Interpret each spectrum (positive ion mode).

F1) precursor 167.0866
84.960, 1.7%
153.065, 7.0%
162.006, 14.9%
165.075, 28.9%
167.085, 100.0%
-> Tentative composition C13H11+. A better scan would help confirm this. Eluted at 218 s.

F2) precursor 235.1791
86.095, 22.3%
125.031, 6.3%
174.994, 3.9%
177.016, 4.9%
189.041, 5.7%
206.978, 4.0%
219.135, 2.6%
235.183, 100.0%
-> Fragments with one fitting formula: 86.095 C5H12N+. Formula candidates: C14H23N2O+ (score 0.08, explains 27%). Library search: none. Eluted at 239 s.

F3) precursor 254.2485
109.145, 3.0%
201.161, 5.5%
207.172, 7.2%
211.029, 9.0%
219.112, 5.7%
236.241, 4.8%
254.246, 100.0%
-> Tentative composition C16H32NO+. A better scan would help confirm this. Eluted at 298 s.

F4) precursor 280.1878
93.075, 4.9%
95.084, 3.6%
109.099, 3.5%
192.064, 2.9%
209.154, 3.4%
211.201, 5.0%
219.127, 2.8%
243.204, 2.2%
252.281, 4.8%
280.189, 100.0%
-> Tentative composition C14H27NNaO3+. A better scan would help confirm this. Eluted at 328 s.

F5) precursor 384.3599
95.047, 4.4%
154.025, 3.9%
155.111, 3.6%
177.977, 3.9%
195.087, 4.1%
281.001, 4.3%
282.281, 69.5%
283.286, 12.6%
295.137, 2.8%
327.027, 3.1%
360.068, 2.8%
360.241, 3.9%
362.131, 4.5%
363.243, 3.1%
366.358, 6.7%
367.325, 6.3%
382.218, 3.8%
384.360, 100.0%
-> Tentative composition C22H46N3O2+. A better scan would help confirm this. Eluted at 338 s.

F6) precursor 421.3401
98.095, 1.7% (C6H12N+)
214.118, 4.5%
280.180, 9.8%
296.294, 22.9% (C19H38NO+)
319.271, 11.1% (C18H36N2NaO+)
357.058, 6.1%
363.338, 14.6% (C23H43N2O+ loss of H3NaO2)
365.339, 2.8% (C22H46NaO2+ loss of CN2O)
369.278, 8.4%
383.374, 3.4%
392.025, 8.0%
403.230, 1.7%
405.206, 7.6%
421.341, 100.0% (C23H46N2NaO3+ precursor)
-> Tentative composition C23H46N2NaO3+. Likely class: Carboxylic acids and derivatives. Eluted at 351 s.
Possible structures for C23H46N2O3 [M+Na]+ (probability): pendecamaine, CCCCCCCCCCCCCCCC(=O)NCCC[N+](C)(C)CC(=O)[O-]: 0.41; something else: 0.59

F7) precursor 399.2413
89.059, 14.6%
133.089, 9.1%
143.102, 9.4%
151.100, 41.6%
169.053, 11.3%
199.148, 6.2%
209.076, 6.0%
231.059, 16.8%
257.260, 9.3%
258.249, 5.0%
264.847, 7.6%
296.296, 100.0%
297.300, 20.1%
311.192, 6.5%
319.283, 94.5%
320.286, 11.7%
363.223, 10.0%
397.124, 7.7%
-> Tentative composition C18H39O7S+. A better scan would help confirm this. Much of the strong signal is not assigned to this ion. Eluted at 360 s.

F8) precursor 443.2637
148.045, 6.6%
175.074, 4.8% (C11H11O2+)
177.115, 6.6%
195.116, 18.4% (C15H15+)
213.219, 2.7%
214.974, 1.5%
243.097, 6.8%
258.252, 4.6%
315.204, 6.7%
316.105, 10.4%
331.213, 6.1% (C17H31O6+)
345.150, 4.9%
345.954, 2.9%
363.311, 100.0% (C20H43O5+ loss of SO3)
364.310, 13.5%
418.104, 7.1%
428.295, 4.5%
-> [M+H]+ of C20H42O8S; a weak lead is CCCCCCCCCCCCOCCOCCOCCOCCOS(=O)(=O)O or something close to it. A better scan would help confirm this. Eluted at 363 s.
Possible structures for C20H42O8S [M+H]+ (probability): CCCCCCCCCCCCOCCOCCOCCOCCOS(=O)(=O)O: 0.55; something else: 0.45

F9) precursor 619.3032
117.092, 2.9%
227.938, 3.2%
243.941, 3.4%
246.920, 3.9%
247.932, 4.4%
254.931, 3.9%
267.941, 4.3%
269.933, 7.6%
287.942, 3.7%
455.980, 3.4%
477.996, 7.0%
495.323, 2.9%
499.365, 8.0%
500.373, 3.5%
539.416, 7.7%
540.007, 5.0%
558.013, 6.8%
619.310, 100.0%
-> Fragments with one fitting formula: 117.092 C6H13O2+. Formula: undetermined. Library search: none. Eluted at 372 s.

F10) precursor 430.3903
109.063, 4.0%
139.112, 5.9% (C9H15O+)
199.097, 4.6%
205.115, 3.9%
216.964, 6.5%
274.124, 4.3%
275.197, 5.3%
295.124, 6.6%
311.294, 100.0% (C20H39O2+)
312.295, 27.2%
317.280, 4.1%
324.226, 4.9%
324.329, 15.3%
325.328, 50.3%
351.284, 4.6%
391.130, 6.9%
409.273, 5.0%
430.390, 69.0% (C25H52NO4+ precursor)
-> Tentative composition C25H52NO4+. A better scan would help confirm this. Eluted at 389 s.

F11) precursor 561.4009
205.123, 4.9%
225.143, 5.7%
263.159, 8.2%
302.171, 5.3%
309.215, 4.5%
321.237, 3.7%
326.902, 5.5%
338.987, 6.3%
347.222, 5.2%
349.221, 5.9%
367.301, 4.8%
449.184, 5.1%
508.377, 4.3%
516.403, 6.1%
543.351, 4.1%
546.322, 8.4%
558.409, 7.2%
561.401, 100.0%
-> Tentative composition C28H58NaO9+. Another ion of the same compound would help confirm this. Eluted at 395 s.

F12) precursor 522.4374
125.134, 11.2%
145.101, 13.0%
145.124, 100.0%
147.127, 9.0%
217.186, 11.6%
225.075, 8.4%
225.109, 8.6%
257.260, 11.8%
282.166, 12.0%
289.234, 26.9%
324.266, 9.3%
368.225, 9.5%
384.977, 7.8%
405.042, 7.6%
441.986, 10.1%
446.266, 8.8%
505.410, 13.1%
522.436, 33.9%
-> Tentative composition C28H60NO7+. A better scan would help confirm this. Much of the strong signal is not assigned to this ion. Eluted at 407 s.

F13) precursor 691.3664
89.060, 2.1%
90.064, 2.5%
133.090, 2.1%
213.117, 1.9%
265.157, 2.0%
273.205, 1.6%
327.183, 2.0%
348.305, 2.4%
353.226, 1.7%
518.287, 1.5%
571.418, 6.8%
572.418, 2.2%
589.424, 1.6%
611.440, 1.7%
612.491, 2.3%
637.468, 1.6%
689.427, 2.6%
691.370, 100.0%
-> Fragments with one fitting formula: 89.060 C4H9O2+. Formula: undetermined. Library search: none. Eluted at 415 s.

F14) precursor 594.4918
145.123, 100.0% (C8H17O2+)
146.127, 17.4%
201.021, 10.2%
217.176, 21.6%
230.113, 6.5%
239.093, 10.5%
289.238, 36.3% (C16H33O4+)
294.181, 7.4%
361.288, 23.7%
393.334, 7.7%
412.365, 10.4%
436.317, 8.4%
444.210, 7.7%
506.425, 6.8%
577.479, 25.6%
578.468, 9.3%
591.409, 10.5%
594.499, 28.6% (C32H68NO8+ precursor)
-> Tentative composition C32H68NO8+. A better scan would help confirm this. Eluted at 435 s.

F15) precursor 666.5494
95.049, 4.0%
133.087, 4.0%
145.122, 100.0% (C8H17O2+)
217.178, 6.0% (C12H25O3+)
218.184, 6.7%
289.237, 30.0% (C16H33O4+)
290.247, 9.5% (C19H32NO+)
307.026, 3.8%
361.294, 9.5% (C20H41O5+)
362.295, 3.7%
433.345, 7.3%
505.411, 4.3% (C28H57O7+)
523.370, 5.7%
524.364, 4.1%
643.584, 5.6%
649.525, 13.5% (C36H73O9+ loss of NH3)
650.531, 16.0%
663.422, 4.6%
-> C36H76NO9+; most likely C36H72O9 as [M+NH4]+. No structure assigned. Eluted at 460 s.
Possible structures for C36H72O9 [M+NH4]+ (probability): 1,6,11,16,21,26,31,36,41-nonaoxacyclopentatetracontane, C1CCOCCCCOCCCCOCCCCOCCCCOCCCCOCCCCOCCCCOCCCCOC1: 0.47; CCC1COC(CC)COC(CC)COC(CC)COC(CC)COC(CC)COC(CC)COC(CC)COC(CC)CO1 (in silico): 0.03; something else: 0.50

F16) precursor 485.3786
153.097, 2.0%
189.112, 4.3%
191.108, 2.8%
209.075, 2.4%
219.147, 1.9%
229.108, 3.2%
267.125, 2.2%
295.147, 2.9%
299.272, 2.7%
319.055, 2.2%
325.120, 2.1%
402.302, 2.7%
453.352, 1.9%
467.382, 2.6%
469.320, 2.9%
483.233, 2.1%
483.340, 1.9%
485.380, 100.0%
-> Tentative composition C26H54NaO6+. Another ion of the same compound would help confirm this. Eluted at 471 s.

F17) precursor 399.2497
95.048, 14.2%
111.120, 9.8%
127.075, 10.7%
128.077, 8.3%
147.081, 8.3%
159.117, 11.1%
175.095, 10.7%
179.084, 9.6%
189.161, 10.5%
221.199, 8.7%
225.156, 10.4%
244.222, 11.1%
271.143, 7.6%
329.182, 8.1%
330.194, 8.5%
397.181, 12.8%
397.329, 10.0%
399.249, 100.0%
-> Tentative composition C23H36NaO4+. A better scan would help confirm this. Eluted at 483 s.

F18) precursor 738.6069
95.088, 4.4%
145.123, 100.0% (C8H17O2+)
146.129, 6.7%
191.994, 4.3%
289.238, 65.7% (C16H33O4+)
290.248, 12.1% (C19H32NO+)
361.295, 12.7% (C20H41O5+)
433.348, 13.7%
505.408, 5.4% (C28H57O7+)
577.454, 5.6%
577.488, 6.0%
578.737, 3.7%
649.534, 6.5%
721.583, 16.3% (C40H81O10+ loss of NH3)
722.593, 9.1%
723.585, 5.9%
736.468, 6.5%
738.612, 18.5% (C40H84NO10+ precursor)
-> Tentative composition C40H84NO10+. Eluted at 485 s.
Possible structures for C40H80O10 [M+NH4]+ (probability): 1,6,11,16,21,26,31,36,41,46-decaoxacyclopentacontane, C1CCOCCCCOCCCCOCCCCOCCCCOCCCCOCCCCOCCCCOCCCCOCCCCOC1: 0.48; something else: 0.52

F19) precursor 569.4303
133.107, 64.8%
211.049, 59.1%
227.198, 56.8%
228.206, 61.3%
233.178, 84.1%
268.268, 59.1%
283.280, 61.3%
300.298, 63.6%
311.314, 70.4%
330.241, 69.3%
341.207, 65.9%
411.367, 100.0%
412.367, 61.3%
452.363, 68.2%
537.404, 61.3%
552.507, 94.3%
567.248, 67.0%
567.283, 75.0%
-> Mass differences fit CH4O to 537.404. Formula: undetermined. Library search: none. Eluted at 519 s.

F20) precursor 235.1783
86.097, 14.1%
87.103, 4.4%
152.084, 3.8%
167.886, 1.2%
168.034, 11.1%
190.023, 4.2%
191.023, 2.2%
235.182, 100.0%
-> Tentative composition C14H23N2O+. A better scan would help confirm this. Eluted at 593 s.

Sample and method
Sample origin: Homo sapiens
Mass spectrometer: maXis
Preparation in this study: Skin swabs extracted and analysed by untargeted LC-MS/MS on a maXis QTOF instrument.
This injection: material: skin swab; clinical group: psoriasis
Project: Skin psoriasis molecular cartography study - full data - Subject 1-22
